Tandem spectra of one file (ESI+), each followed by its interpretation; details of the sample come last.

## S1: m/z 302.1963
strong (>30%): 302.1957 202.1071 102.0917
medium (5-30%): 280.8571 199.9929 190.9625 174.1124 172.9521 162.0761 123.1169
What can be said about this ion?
Likely formula C15H27NO5 ([M+H]+, ion C15H28NO5+). Estimated probability 0.81. Observed at 0.4 min.
Peak formulas, by exact mass: 302.1957 C15H28NO5+ (precursor); 202.1071 C9H16NO4+ loss of C6H12O; 174.1124 C8H16NO3+ loss of C7H12O2; 162.0761 C6H12NO4+ loss of C9H16O; 123.1169 C9H15+ loss of C6H13NO5; 102.0917 C5H12NO+

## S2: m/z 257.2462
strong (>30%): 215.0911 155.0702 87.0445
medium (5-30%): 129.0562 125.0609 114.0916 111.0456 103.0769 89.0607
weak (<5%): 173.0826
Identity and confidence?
Small ions: 87.0445 C4H7O2+. No formula scored well. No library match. Observed at 0.1 min.

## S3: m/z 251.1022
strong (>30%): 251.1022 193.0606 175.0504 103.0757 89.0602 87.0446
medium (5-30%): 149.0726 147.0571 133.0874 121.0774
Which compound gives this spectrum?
Candidate ion formulas, none certain: C12H15N2O4+, score 0.64. Top candidate: [M+H]+ of C12H14N2O4. If C12H15N2O4+: peaks explained: 193.0606 C9H9N2O3+, 175.0504 C9H7N2O2+, 149.0726 C8H9N2O+, 147.0571 C8H7N2O+, 121.0774 C7H9N2+, 103.0757 C5H11O2+, 89.0602 C4H9O2+, 87.0446 C4H7O2+. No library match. Observed at 0.1 min.

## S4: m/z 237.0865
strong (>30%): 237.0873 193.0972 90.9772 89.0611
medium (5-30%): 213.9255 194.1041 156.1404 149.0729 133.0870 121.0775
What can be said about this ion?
Ion formula probably C11H13N2O4+. The call may need more than this one scan. Estimated probability 0.70. Observed at 0.1 min.
Peak formulas, by exact mass: 237.0873 C11H13N2O4+ (precursor); 193.0972 C10H13N2O2+ loss of CO2; 149.0729 C8H9N2O+ loss of C3H4O3; 121.0775 C7H9N2+ loss of C4H4O4; 89.0611 C4H9O2+ loss of C7H4N2O2

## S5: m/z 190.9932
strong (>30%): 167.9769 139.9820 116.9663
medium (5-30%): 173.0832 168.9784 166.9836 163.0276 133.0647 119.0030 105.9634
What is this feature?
Likely inorganic or metal-containing ion. Estimated probability 0.80. Observed at 0.3 min.

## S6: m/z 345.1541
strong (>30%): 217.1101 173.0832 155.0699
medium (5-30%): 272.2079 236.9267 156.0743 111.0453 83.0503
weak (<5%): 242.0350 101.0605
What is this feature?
Ion formula probably C16H25O8+. Possibly formed in the source. Estimated probability 0.74. Observed at 0.1 min.
Peak formulas, by exact mass: 111.0453 C6H7O2+; 101.0605 C5H9O2+; 83.0503 C5H7O+

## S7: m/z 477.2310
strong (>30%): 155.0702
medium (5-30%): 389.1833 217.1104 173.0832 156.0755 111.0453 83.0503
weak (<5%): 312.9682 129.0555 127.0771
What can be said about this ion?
Likely formula C22H36O11 ([M+H]+, ion C22H37O11+). Estimated probability 0.77. Observed at 0.1 min.
Ranked candidates for C22H36O11 [M+H]+: O=C1CCCCC(=O)OCCOCCOC(=O)CCCCC(=O)OCCOCCOCCO1 (in silico) 20%; not listed 80%
Peak formulas, by exact mass: 389.1833 C18H29O9+ loss of C4H8O2; 129.0555 C6H9O3+; 127.0771 C7H11O2+; 111.0453 C6H7O2+; 83.0503 C5H7O+

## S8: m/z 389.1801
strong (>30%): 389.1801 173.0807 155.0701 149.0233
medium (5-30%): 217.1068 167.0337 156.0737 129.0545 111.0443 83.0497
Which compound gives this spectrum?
[M+H]+ of C18H28O9; best candidate, uncertain: 1,4,7,14,17-pentaoxacyclotricosane-8,13,18,23-tetrone, O=C1CCCCC(=O)OCCOC(=O)CCCCC(=O)OCCOCCO1. Estimated probability 0.65. Observed at 0.1 min.
Ranked candidates for C18H28O9 [M+H]+: 1,4,7,14,17-pentaoxacyclotricosane-8,13,18,23-tetrone, O=C1CCCCC(=O)OCCOC(=O)CCCCC(=O)OCCOCCO1 65%; not listed 35%
Peak formulas, by exact mass: 389.1801 C18H29O9+ (precursor); 217.1068 C10H17O5+ loss of C8H12O4; 173.0807 C8H13O4+; 167.0337 C8H7O4+; 149.0233 C8H5O3+; 129.0545 C6H9O3+; 111.0443 C6H7O2+; 83.0497 C5H7O+

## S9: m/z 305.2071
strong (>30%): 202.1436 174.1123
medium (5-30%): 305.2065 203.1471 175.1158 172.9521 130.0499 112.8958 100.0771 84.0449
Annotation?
Ion formula probably C14H29N2O5+. Estimated probability 0.55. Observed at 0.3 min.
Peak formulas, by exact mass: 305.2065 C14H29N2O5+ (precursor); 202.1436 C10H20NO3+ loss of C4H9NO2; 174.1123 C8H16NO3+ loss of C6H13NO2; 130.0499 C5H8NO3+ loss of C9H21NO2; 100.0771 C5H10NO+; 84.0449 C4H6NO+

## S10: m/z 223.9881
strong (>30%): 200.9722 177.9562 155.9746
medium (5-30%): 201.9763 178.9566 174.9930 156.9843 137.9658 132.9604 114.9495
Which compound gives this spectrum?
Likely inorganic or metal-containing ion. Estimated probability 0.80. Observed at 0.2 min.

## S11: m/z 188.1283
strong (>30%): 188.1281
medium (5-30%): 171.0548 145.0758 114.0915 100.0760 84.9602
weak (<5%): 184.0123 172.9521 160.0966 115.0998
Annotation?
Ion formula probably C9H18NO3+. Observed at 0.3 min.

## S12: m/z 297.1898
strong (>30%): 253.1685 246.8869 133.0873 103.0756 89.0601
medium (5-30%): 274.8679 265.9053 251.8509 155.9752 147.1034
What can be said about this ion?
[M+H]+ of C13H28O7; best candidate, uncertain: hexaethylene glycol monomethyl ether, COCCOCCOCCOCCOCCOCCO. A better scan would help confirm this. Estimated probability 0.51. Observed at 0.2 min.
Ranked candidates for C13H28O7 [M+H]+: hexaethylene glycol monomethyl ether, COCCOCCOCCOCCOCCOCCO 51%; not listed 49%
Peak formulas, by exact mass: 147.1034 C7H15O3+ loss of C6H14O4; 103.0756 C5H11O2+ loss of C8H18O5; 89.0601 C4H9O2+

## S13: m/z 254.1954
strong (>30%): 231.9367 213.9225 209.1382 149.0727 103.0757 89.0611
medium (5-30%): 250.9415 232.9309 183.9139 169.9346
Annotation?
Ion formula probably C11H28NO5+. Some main peaks are unassigned, so the spectrum may be mixed. Observed at 0.2 min.

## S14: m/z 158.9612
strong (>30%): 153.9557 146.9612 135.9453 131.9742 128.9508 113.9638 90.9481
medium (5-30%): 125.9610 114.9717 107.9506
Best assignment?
Likely inorganic or metal-containing ion. Estimated probability 0.80. Observed at 0.2 min.

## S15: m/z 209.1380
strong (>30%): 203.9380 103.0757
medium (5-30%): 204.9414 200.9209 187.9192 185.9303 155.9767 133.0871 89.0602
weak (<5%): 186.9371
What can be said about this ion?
Composition C9H21O5+; not identified further. Some main peaks are unassigned, so the spectrum may be mixed. Observed at 0.2 min.

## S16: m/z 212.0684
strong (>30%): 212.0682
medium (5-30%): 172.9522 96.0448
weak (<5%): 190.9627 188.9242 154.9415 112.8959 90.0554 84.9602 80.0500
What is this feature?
Ion formula probably C8H15KNO3+. This ion alone may not settle the call. Observed at 0.3 min.

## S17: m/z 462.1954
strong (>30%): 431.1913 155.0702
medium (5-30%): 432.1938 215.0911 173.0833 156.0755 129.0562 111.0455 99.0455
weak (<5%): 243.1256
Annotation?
Small ions: 111.0455 C6H7O2+, 99.0455 C5H7O2+. Candidate ion formulas, none certain: C18H33NNaO11+, score 0.10. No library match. Observed at 0.1 min.

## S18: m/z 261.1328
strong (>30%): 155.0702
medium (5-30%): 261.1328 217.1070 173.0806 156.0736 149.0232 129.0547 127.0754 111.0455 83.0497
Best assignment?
Likely magnesium adduct ion: MgC12H19N3O2+. Estimated probability 0.65. Observed at 0.1 min.

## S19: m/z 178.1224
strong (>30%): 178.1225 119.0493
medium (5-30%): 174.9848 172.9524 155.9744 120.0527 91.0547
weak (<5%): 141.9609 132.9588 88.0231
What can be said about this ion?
Composition C11H16NO+; not identified further. A better scan would help confirm this. Estimated probability 0.98. Observed at 0.2 min.
Peak formulas, by exact mass: 178.1225 C11H16NO+ (precursor); 119.0493 C8H7O+ loss of C3H9N; 91.0547 C7H7+ loss of C4H9NO

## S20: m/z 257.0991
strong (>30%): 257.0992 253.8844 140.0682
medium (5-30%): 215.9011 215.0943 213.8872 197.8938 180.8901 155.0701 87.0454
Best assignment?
Composition C10H18NaO6+; not identified further. This ion alone may not settle the call. Some main peaks are unassigned, so the spectrum may be mixed. Observed at 0.2 min.

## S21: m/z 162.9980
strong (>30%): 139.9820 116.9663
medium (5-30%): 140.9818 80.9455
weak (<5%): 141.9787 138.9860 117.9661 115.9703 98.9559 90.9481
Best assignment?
Likely inorganic or metal-containing ion. Estimated probability 0.80. Observed at 0.2 min.

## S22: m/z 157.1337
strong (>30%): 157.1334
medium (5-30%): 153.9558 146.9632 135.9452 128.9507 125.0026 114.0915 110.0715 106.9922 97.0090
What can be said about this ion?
Ion formula probably C8H17N2O+. Observed at 0.3 min.

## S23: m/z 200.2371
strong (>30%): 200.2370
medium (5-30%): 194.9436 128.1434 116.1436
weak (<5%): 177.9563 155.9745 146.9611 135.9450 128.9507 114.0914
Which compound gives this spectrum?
Ion formula probably C13H30N+. Class: Organonitrogen compounds. A better scan would help confirm this. Estimated probability 0.90. Observed at 0.2 min.
Peak formulas, by exact mass: 200.2370 C13H30N+ (precursor); 128.1434 C8H18N+ loss of C5H12; 116.1436 C7H18N+ loss of C6H12

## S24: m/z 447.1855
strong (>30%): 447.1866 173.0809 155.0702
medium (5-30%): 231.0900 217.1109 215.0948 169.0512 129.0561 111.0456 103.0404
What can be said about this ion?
Small ions: 111.0456 C6H7O2+. No formula scored well. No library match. Observed at 0.1 min.

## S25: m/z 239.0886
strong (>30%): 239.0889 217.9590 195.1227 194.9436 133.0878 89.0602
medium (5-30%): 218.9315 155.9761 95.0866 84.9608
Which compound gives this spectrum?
[M+Na]+ of C10H16O5; best candidate, uncertain: Lactone G (AA-DEG), O=C1CCCCC(=O)OCCOCCO1. This ion alone may not settle the call. Estimated probability 0.58. Observed at 0.2 min.
Peak formulas, by exact mass: 239.0889 C10H16NaO5+ (precursor); 95.0866 C7H11+ loss of C3H5NaO5; 89.0602 C4H9O2+ loss of C6H7NaO3

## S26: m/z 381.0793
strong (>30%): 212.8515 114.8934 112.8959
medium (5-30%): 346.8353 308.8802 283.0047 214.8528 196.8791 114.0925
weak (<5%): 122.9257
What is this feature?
Likely inorganic or metal-containing ion. Estimated probability 0.80. Observed at 0.3 min.

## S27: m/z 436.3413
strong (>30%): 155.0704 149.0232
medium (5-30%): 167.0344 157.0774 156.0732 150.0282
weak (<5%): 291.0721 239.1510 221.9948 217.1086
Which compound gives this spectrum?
Likely formula C26H42O4 ([M+NH4]+, ion C26H46NO4+). Class: Benzene and substituted derivatives. A better scan would help confirm this. Estimated probability 0.78. Observed at 0.2 min.
Ranked candidates for C26H42O4 [M+NH4]+: Dinonyl phthalate, CCCCCCCCCOC(=O)c1ccccc1C(=O)OCCCCCCCCC 7%; dinonan-2-yl benzene-1,3-dicarboxylate, CCCCCCCC(C)OC(=O)c1cccc(C(=O)OC(C)CCCCCCC)c1 3%; not listed 90%
Peak formulas, by exact mass: 167.0344 C8H7O4+; 149.0232 C8H5O3+

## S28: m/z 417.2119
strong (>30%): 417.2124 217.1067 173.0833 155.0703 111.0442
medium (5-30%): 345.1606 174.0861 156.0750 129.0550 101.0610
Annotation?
Likely formula C20H32O9 ([M+H]+, ion C20H33O9+). Estimated probability 0.73. Observed at 0.1 min.
Ranked candidates for C20H32O9 [M+H]+: O=C1CCCCC(=O)OCCOCCOC(=O)CCCCC(=O)OCCCCO1 (in silico) 12%; CC1CCOC(=O)CCCCC(=O)OCCOCCOC(=O)CCCCC(=O)O1 (in silico) 3%; not listed 85%
Peak formulas, by exact mass: 417.2124 C20H33O9+ (precursor); 217.1067 C10H17O5+; 129.0550 C6H9O3+; 111.0442 C6H7O2+; 101.0610 C5H9O2+

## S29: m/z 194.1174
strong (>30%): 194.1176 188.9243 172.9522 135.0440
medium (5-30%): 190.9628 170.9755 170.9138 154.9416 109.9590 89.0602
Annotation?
Composition C11H16NO2+; not identified further. A better scan would help confirm this. Observed at 0.3 min.

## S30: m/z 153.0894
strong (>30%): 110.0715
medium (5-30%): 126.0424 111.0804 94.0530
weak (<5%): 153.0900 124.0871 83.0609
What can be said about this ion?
Likely formula C9H12O2 ([M+H]+, ion C9H13O2+). Observed at 0.1 min.

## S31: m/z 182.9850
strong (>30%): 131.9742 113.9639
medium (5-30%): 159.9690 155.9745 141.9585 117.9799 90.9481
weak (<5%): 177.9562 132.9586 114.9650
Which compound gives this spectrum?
Likely inorganic or metal-containing ion. Estimated probability 0.80. Observed at 0.2 min.

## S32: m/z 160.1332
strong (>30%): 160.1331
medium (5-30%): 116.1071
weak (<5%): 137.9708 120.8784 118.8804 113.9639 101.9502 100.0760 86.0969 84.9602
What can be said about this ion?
Composition C8H18NO2+; not identified further. Observed at 0.3 min.

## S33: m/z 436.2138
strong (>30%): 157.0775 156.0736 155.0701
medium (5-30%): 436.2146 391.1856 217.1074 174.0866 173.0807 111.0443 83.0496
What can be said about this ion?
Likely magnesium adduct ion: MgC16H34N3O9+. Estimated probability 0.76. Observed at 0.1 min.

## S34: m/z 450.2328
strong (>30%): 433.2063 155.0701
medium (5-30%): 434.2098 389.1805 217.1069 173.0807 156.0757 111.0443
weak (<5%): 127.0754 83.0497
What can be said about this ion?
[M+NH4]+ of C20H32O10, probably 1,4,7,14,17,20-hexaoxacyclohexacosane-8,13,21,26-tetrone, O=C1CCCCC(=O)OCCOCCOC(=O)CCCCC(=O)OCCOCCO1. Class: Carboxylic acids and derivatives. Estimated probability 0.74. Observed at 0.2 min.
Ranked candidates for C20H32O10 [M+NH4]+: 1,4,7,14,17,20-hexaoxacyclohexacosane-8,13,21,26-tetrone, O=C1CCCCC(=O)OCCOCCOC(=O)CCCCC(=O)OCCOCCO1 74%; not listed 26%
Peak formulas, by exact mass: 433.2063 C20H33O10+ loss of NH3; 389.1805 C18H29O9+ loss of C2H7NO; 217.1069 C10H17O5+; 173.0807 C8H13O4+; 127.0754 C7H11O2+; 111.0443 C6H7O2+; 83.0497 C5H7O+

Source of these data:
Organism: Homo sapiens
Acquired on: Q Exactive
Study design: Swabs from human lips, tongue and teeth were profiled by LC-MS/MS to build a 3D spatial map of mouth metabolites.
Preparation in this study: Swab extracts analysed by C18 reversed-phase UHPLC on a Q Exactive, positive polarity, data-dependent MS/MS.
Method: C18 RP-UHPLC, Q Exactive, positive mode
Material: mouth swab
Dataset: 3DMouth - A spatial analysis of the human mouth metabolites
